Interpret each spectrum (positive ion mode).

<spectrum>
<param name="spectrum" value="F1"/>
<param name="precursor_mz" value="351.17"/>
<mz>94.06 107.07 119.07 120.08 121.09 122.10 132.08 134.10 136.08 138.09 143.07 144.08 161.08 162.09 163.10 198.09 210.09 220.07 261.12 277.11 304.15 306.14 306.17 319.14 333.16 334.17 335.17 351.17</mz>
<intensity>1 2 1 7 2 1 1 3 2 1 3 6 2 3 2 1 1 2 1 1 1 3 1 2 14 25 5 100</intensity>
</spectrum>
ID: [M+H]+ of C21H22N2O3, probably Strychnine N-oxide, O=C1CC2OCC=C3C[N+]4([O-])CCC56c7ccccc7N1C5C2C3CC64. Estimated probability 0.81. Eluted at 2.1 min.
Candidates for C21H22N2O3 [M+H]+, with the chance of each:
Strychnine N-oxide, O=C1CC2OCC=C3C[N+]4([O-])CCC56c7ccccc7N1C5C2C3CC64: 81%
O=C1CC2OCC=C3CN4CCC56c7ccccc7[N+]1([O-])C5C2C3CC46: 6%
none of these: 13%

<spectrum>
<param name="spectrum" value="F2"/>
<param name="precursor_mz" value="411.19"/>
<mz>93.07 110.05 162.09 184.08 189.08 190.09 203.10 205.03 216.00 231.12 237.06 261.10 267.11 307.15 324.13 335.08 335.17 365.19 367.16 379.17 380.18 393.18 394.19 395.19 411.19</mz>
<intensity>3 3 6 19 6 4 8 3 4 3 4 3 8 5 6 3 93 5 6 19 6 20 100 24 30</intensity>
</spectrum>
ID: Best ion formula, uncertain: C23H27N2O5+. Estimated probability 0.66. Eluted at 2.2 min.
Candidates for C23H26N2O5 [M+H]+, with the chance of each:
Brucine N-oxide, COc1cc2c(cc1OC)C13CC[N+]4([O-])CC5=CCOC6CC(=O)N2C1C6C5CC34: 15%
none of these: 85%

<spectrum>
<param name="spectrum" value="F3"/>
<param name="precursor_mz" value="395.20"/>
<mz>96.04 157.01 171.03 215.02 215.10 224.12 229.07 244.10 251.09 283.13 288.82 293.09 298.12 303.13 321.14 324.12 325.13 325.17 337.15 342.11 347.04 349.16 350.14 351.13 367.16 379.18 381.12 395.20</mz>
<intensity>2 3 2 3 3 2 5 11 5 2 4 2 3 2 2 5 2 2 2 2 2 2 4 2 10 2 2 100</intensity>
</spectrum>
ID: Tentatively Brucine, COc1cc2c(cc1OC)C13CCN4CC5=CCOC6CC(=O)N2C1C6C5CC43 (C23H26N2O4, [M+H]+). Estimated probability 0.58. Eluted at 2.3 min.
Candidates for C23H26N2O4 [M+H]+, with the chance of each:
Brucine, COc1cc2c(cc1OC)C13CCN4CC5=CCOC6CC(=O)N2C1C6C5CC43: 58%
COc1cc2c(cc1OC)C13CCN4C=C5CCOC6CC(=O)N2C1C6C5CC43: 7%
COc1cc2c(cc1OC)C13CCN4CC5=CCOC6CC(=O)N2C1C6C5C4C3: 6%
COc1cc2c(cc1OC)C13CCN4CC5=CCOC6CC(=O)N2C1C6C5C3C4: 6%
COc1cc2c(cc1OC)C13CCN4CC5C=COC6CC(=O)N2C1C6C5CC43: 4%
none of these: 19%

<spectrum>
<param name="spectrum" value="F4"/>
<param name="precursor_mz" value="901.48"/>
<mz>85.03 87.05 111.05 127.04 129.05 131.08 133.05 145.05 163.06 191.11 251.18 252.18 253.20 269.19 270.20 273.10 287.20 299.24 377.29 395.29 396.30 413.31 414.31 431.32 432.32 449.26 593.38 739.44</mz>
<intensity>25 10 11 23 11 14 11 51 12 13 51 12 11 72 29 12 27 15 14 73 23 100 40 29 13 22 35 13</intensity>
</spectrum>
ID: Best ion formula, uncertain: C45H73O18+. Estimated probability 0.89. Eluted at 3.2 min.

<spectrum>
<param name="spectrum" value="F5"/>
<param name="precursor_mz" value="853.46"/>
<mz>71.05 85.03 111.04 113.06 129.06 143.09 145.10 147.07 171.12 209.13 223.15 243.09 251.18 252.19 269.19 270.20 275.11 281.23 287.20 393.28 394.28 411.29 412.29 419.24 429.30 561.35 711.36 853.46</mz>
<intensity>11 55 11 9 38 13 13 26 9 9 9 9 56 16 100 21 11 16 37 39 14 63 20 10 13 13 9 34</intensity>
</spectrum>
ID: Best ion formula, uncertain: C44H69O16+. Estimated probability 0.86. Eluted at 3.5 min.
Candidates, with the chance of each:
C=C1CCC2(OC1)OC1CC3C4CC=C5CC(O)CC(OC6OC(C)C(O)C(OC7OCC(O)C(O)C7O)C6OC6OC(C)C(O)C(O)C6O)C5(C)C4CCC3(C)C1C2C as [M+H]+: 8%
CC1COC2(CC1O)OC1CC3C4CC=C5CC(OC6OCC(O)C(O)C6OC6OC(C)C(O)C(OC7OC(C)C(O)C(O)C7O)C6O)CC(O)C5(C)C4CCC3(C)C1C2C as [M+H-H2O]+ (in silico): 6%
C=C(CCC1(O)OC2CC3C4CC=C5CC(O)CC(OC6OCC(O)C(O)C6OC6OC(C)C(O)C(O)C6O)C5(C)C4CCC3(C)C2C1C)COC1OC(C)C(O)C(O)C1O as [M+H-H2O]+ (in silico): 3%
none of these: 83%

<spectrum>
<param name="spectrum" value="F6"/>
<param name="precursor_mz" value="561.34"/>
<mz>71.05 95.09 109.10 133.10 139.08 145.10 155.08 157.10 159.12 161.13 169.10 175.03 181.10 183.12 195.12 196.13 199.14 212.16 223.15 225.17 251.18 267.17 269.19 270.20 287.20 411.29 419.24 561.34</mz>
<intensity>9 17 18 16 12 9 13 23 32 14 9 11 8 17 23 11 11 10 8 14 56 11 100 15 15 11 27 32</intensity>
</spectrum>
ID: Best ion formula, uncertain: C32H49O8+. Estimated probability 0.56. Eluted at 3.6 min.
Candidates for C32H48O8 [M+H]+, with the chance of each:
C=C1CCC2(OC1)OC1CC3C4CC=C5CC(O)CC(OC6OCC(O)C(O)C6O)C5(C)C4CCC3(C)C1C2C: 15%
C=C1CCC2(OC1)OC1CC3C4CC=C5CC(OC6OCC(O)C(O)C6O)CC(O)C5(C)C4CCC3(C)C1C2C: 4%
none of these: 81%

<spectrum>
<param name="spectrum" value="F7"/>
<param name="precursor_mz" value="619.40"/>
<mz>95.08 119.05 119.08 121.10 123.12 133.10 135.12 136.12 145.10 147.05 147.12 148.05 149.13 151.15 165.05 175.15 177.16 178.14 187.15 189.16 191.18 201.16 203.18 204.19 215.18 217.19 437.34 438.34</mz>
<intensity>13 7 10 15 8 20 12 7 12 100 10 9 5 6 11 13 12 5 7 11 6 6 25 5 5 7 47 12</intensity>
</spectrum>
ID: Tentatively 3-O-cis-Coumaroylmaslinic acid, CC1(C)CCC2(C(=O)O)CCC3(C)C(=CCC4C5(C)CC(O)C(OC(=O)C=Cc6ccc(O)cc6)C(C)(C)C5CCC43C)C2C1 or a related isomer (C39H54O6, [M+H]+). Estimated probability 0.50. Eluted at 4.0 min.
Candidates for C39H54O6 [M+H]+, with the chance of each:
3-O-cis-Coumaroylmaslinic acid, CC1(C)CCC2(C(=O)O)CCC3(C)C(=CCC4C5(C)CC(O)C(OC(=O)C=Cc6ccc(O)cc6)C(C)(C)C5CCC43C)C2C1: 12%
CC1CCC2(C(=O)O)CCC3(C)C(=CCC4C5(C)CC(O)C(OC(=O)C=Cc6ccc(O)cc6)C(C)(C)C5CCC43C)C2C1C: 7%
coumaroylhederagenin, CC1(C)CCC2(C(=O)O)CCC3(C)C(=CCC4C5(C)CCC(O)C(C)(COC(=O)C=Cc6ccc(O)cc6)C5CCC43C)C2C1: 3%
none of these: 78%

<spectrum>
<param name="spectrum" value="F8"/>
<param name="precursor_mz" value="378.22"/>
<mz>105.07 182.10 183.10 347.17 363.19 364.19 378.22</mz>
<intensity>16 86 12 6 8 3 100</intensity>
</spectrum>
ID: Tentatively 4-(1-phenylethyl)-N-[4-(1-phenylethyl)phenyl]aniline, CC(c1ccccc1)c1ccc(Nc2ccc(C(C)c3ccccc3)cc2)cc1 (C28H27N, [M+H]+). Estimated probability 0.65. Eluted at 4.7 min.
Candidates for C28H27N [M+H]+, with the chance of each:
4-(1-phenylethyl)-N-[4-(1-phenylethyl)phenyl]aniline, CC(c1ccccc1)c1ccc(Nc2ccc(C(C)c3ccccc3)cc2)cc1: 65%
none of these: 35%

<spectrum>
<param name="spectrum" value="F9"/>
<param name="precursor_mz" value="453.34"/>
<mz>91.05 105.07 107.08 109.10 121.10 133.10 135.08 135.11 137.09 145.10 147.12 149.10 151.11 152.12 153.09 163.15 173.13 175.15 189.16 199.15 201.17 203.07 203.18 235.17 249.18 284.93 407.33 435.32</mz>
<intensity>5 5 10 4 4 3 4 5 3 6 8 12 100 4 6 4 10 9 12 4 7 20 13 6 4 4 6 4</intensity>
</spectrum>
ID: [M+H-H2O]+ of C30H46O4, probably Zizyberanalic acid, C=C(C)C1CCC2(C(=O)O)CCC3(C)C(CCC4C5(C)C(C=O)C(O)C(C)(C)C5CCC43C)C12. Likely class: Prenol lipids. Estimated probability 0.89. Eluted at 4.8 min.
Candidates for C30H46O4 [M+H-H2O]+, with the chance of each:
Zizyberanalic acid, C=C(C)C1CCC2(C(=O)O)CCC3(C)C(CCC4C5(C)C(C=O)C(O)C(C)(C)C5CCC43C)C12: 89%
none of these: 11%

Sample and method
Acquired on: Maxis II HD Bruker q-TOF
Study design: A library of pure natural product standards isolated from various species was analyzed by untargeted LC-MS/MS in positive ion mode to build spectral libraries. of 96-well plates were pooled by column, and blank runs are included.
Run type: standard
Data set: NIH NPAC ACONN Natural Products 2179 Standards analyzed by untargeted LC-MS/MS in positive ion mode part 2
